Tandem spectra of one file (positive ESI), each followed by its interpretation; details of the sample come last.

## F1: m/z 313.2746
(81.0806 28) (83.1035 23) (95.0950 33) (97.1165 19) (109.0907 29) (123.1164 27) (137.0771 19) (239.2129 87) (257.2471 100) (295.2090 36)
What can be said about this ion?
Tentative composition C19H37O3+. Eluted at 9.5 min.

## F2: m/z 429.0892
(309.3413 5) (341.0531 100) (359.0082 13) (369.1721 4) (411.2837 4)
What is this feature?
Reads as siloxane background ion. A better scan would help confirm this. Eluted at 9.3 min.

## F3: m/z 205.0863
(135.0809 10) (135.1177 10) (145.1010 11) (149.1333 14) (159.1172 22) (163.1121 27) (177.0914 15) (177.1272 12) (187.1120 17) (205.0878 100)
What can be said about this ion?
Tentative composition C12H13O3+. A better scan would help confirm this. Eluted at 9.4 min.

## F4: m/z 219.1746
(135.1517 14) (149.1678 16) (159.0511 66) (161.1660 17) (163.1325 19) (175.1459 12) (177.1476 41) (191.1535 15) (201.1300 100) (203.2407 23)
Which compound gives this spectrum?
Tentative composition C15H23O+. A better scan would help confirm this. Much of the strong signal is not assigned to this ion. Eluted at 9.2 min.

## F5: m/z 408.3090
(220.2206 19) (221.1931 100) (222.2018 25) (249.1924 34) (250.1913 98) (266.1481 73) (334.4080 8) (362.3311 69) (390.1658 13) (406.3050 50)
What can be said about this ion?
Tentative composition C22H43NNaO4+. Another ion of the same compound would help confirm this. Eluted at 9.7 min.

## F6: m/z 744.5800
(97.1012 7) [C7H13+] (111.1169 6) [C8H15+] (117.0912 13) [C6H13O2+] (131.0706 6) [C6H11O3+] (133.0863 100) [C6H13O3+] (175.0970 4) [C8H15O4+] (177.1125 36) [C8H17O4+] (221.1390 5) [C10H21O5+] (313.3109 6) [C20H41O2+]
What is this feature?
[M+NH4]+ of C38H78O12; a weak lead is CCCCCCCCCCCCCCCCOCCOCCOCCOCCOCCOCCOCCOCCOCCOCCOCCO or something close to it. Likely class: Organooxygen compounds. Eluted at 9.7 min.
Structure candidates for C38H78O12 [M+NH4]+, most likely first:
CCCCCCCCCCCCCCCCOCCOCCOCCOCCOCCOCCOCCOCCOCCOCCOCCO 62%
other 38%

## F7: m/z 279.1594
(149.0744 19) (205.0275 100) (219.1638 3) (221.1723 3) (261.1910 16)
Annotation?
Composition C16H23O4+; not identified further. A better scan would help confirm this. Much of the strong signal is not assigned to this ion. Eluted at 10.0 min.

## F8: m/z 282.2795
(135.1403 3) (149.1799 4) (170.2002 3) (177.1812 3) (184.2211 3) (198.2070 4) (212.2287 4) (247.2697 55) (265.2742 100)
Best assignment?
Composition C18H36NO+; not identified further. A better scan would help confirm this. Eluted at 9.4 min.

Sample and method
Acquired on: LTQ Velos ETD
Sample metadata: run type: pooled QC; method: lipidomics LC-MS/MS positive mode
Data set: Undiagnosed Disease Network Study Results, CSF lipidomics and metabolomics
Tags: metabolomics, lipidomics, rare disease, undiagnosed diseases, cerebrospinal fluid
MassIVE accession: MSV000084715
